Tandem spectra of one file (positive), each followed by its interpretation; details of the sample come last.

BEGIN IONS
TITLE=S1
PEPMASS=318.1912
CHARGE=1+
99.0440 100 C5H7O2+
97.0647 43 C6H9O+
157.0861 40 C8H13O3+
115.0754 34 C6H11O2+
101.0597 14 C5H9O2+
106.0863 13
123.0806 8 C8H11O+
113.0598 7 C6H9O2+
141.0913 7 C8H13O2+
111.0441 6 C6H7O2+
318.1927 6 C15H28NO6+ precursor
109.0648 5 C7H9O+
169.0862 5 C9H13O3+
111.0802 4 C7H11O+
END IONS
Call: Ion C15H28NO6+, likely [M+NH4]+ of C15H24O6; structure open. Eluted at 531 s.
Possible structures for C15H24O6 [M+NH4]+ (probability): CC=COC1C(C2COC(C)(C)O2)OC2OC(C)(C)OC21 0.11; other 0.89

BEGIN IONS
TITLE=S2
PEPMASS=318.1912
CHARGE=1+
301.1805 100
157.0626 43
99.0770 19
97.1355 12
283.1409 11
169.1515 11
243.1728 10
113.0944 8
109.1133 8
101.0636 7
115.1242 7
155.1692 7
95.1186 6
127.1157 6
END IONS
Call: Ion formula C15H28NO6+; adduct and structure open. A better scan would help confirm this. Much of the strong signal is not assigned to this ion. Eluted at 532 s.

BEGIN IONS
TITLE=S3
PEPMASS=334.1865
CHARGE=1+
215.1290 100 C11H19O4+
97.0646 90 C6H9O+
113.0600 66 C6H9O2+
99.0442 64 C5H7O2+
101.0598 52 C5H9O2+
169.0864 45 C9H13O3+
131.0705 43 C6H11O3+
115.0759 38 C6H11O2+
123.0804 35 C8H11O+
109.0648 31 C7H9O+
157.0850 30
95.0858 29 C7H11+
111.0810 29 C7H11O+
283.9979 23
END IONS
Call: Ion formula probably C15H28NO7+. This spectrum alone may not be enough to confirm it. Eluted at 538 s.

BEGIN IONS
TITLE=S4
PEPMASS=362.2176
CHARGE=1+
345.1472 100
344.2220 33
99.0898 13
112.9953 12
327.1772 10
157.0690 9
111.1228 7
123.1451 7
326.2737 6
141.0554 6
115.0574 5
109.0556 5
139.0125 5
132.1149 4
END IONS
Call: Ion formula C17H32NO7+; adduct and structure open. A better scan would help confirm this. Eluted at 539 s.

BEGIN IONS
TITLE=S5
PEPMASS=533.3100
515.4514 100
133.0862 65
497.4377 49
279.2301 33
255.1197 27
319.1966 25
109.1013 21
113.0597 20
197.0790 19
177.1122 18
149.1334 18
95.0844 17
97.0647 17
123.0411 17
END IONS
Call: Ion formula probably C30H45O8+. A better scan would help confirm this. Eluted at 540 s.

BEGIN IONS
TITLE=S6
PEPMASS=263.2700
132.1385 100 C7H18NO+
104.9924 14
245.2271 8
245.1541 8
217.1590 4
245.1181 4
123.0805 3
109.1014 3
217.1225 3
245.1911 3
203.1071 3
123.1168 3
137.0965 3
95.0854 2
END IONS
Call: Ion formula probably C14H35N2O2+. Eluted at 544 s.

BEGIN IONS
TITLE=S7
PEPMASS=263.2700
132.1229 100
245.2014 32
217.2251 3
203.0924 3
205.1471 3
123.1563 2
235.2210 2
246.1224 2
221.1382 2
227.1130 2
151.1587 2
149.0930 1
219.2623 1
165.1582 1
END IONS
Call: Ion formula probably C14H35N2O2+. A better scan would help confirm this. Much of the strong signal is not assigned to this ion. Eluted at 545 s.

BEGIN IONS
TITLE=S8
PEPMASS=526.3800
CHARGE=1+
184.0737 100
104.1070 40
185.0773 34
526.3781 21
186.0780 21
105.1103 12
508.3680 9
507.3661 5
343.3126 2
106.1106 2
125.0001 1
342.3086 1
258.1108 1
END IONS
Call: Ion formula probably C26H55NO7P+. The selected precursor is its M+2 isotope peak. Eluted at 547 s.

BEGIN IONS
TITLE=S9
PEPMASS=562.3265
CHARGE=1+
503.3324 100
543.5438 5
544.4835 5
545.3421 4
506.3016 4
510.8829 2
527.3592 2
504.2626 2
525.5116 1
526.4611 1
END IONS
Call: Ion formula C26H54KNO7P+; adduct and structure open. A better scan would help confirm this. Eluted at 551 s.

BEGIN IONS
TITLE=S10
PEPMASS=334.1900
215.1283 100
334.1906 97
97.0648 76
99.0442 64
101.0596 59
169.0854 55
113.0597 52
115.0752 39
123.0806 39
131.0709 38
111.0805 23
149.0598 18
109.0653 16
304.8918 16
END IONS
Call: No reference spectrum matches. Formula: undetermined. Low-mass fragments fit 131.0709 C6H11O3+, 123.0806 C8H11O+, 111.0805 C7H11O+, 109.0653 C7H9O+, 99.0442 C5H7O2+. Eluted at 553 s.

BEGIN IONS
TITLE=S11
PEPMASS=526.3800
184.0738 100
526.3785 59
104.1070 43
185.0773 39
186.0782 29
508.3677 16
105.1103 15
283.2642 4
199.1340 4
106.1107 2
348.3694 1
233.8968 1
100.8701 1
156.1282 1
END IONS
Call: Ion formula probably C26H55NO7P+. The selected precursor is its M+2 isotope peak. Eluted at 557 s.

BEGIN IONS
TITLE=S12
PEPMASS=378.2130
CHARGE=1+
99.0438 100 C5H7O2+
97.0648 66 C6H9O+
101.0596 52 C5H9O2+
141.0910 48 C8H13O2+
115.0756 43 C6H11O2+
131.0709 34 C6H11O3+
95.0856 32 C7H11+
111.0443 31 C6H7O2+
123.0805 30 C8H11O+
113.0599 22 C6H9O2+
360.2937 21
142.1003 21
109.1015 21 C8H13+
286.9221 17
END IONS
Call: Ion formula probably C17H32NO8+. This spectrum alone may not be enough to confirm it. Eluted at 558 s.

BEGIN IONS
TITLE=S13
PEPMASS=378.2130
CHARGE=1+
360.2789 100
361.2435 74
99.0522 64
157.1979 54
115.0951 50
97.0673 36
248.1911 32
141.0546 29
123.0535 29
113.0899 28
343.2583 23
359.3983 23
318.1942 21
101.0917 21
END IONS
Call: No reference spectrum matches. Formula: undetermined. Eluted at 558 s.

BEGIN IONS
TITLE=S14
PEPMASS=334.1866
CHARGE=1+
215.1283 100 C11H19O4+
97.0647 74 C6H9O+
99.0438 72 C5H7O2+
169.0860 57 C9H13O3+
115.0757 53 C6H11O2+
113.0597 44 C6H9O2+
101.0597 43 C5H9O2+
131.0704 36 C6H11O3+
316.1937 27
157.0857 23 C8H13O3+
123.0799 21 C8H11O+
95.0857 21 C7H11+
125.0604 18 C7H9O2+
241.2701 18
END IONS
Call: Ion formula probably C15H28NO7+. This spectrum alone may not be enough to confirm it. Eluted at 563 s.

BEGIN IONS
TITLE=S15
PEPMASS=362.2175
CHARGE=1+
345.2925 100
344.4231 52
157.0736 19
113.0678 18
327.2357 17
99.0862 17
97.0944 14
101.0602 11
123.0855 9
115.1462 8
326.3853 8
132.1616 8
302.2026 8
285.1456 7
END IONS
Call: Ion formula C17H32NO7+; adduct and structure open. A better scan would help confirm this. Eluted at 566 s.

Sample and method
Sample origin: Homo sapiens
Instrument: LTQ Velos ETD
Preparation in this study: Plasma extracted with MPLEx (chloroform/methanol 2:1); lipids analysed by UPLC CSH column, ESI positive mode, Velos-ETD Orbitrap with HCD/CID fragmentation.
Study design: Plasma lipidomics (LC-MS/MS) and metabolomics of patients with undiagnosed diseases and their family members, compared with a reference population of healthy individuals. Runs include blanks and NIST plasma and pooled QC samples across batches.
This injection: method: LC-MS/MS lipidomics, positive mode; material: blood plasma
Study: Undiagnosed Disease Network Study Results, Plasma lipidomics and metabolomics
